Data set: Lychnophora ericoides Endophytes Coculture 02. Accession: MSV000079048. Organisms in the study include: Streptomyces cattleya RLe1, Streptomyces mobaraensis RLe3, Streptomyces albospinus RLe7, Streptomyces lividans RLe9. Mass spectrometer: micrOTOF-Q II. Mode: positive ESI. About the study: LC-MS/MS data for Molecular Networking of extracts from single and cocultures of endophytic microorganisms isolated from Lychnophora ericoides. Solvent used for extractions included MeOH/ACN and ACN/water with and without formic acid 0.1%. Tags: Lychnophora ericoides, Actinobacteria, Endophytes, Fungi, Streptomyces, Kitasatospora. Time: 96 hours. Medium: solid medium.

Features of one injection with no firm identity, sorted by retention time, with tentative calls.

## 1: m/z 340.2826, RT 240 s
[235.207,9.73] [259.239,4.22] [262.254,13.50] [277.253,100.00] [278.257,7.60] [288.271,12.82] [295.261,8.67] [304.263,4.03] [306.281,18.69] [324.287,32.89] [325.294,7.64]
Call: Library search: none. Candidate ion formulas, none certain: C20H38NO3+, score 0.58. The first would be C20H37NO3 as [M+H]+.

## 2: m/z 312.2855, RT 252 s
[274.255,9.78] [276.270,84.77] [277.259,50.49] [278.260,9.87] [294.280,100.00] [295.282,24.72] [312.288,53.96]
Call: C19H38NO2+; most likely C19H37NO2 as [M+H]+. No structure assigned. (p = 0.75)

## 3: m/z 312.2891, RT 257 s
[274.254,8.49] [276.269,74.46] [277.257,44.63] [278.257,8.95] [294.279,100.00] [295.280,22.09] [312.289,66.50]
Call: C19H38NO2+; most likely C19H37NO2 as [M+H]+. No structure assigned. (p = 0.77)

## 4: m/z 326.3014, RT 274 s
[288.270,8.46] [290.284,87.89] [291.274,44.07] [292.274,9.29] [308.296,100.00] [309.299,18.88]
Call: Main product ions: 308.296 C20H38NO+, 290.284 C20H36N+. Tentative composition C20H40NO2+. (p = 0.58)

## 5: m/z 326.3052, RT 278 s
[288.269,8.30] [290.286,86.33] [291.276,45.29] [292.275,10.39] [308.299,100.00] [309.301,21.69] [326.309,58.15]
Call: Tentative composition C20H40NO2+.

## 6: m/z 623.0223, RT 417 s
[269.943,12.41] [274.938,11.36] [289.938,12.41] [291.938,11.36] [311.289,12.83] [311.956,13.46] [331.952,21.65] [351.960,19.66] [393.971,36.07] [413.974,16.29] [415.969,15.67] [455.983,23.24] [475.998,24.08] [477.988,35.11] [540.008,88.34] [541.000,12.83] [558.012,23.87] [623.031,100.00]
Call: Reads as inorganic or metal-containing ion. (p = 0.80)

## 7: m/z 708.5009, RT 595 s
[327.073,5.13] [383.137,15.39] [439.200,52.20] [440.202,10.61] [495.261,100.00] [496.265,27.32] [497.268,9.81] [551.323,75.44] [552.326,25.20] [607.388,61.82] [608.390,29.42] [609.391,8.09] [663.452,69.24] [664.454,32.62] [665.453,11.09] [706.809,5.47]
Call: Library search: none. Candidate ion formulas, none certain: C40H70NO9+, score 0.09.

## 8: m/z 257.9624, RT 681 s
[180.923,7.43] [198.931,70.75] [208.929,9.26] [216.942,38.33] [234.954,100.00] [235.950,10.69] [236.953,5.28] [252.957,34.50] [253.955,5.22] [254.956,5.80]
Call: Reads as inorganic or metal-containing ion. (p = 0.80)

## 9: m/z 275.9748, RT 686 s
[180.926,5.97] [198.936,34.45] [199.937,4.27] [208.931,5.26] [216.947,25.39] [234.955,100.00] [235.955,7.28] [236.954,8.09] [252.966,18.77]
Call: Reads as inorganic or metal-containing ion. (p = 0.80)

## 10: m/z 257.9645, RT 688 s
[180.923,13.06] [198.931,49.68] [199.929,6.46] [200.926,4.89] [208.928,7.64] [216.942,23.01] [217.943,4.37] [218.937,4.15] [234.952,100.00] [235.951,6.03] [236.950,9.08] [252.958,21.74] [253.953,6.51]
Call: Reads as inorganic or metal-containing ion. (p = 0.80)

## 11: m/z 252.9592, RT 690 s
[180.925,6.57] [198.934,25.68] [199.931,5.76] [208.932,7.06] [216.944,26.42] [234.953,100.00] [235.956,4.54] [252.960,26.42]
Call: Reads as inorganic or metal-containing ion. (p = 0.80)
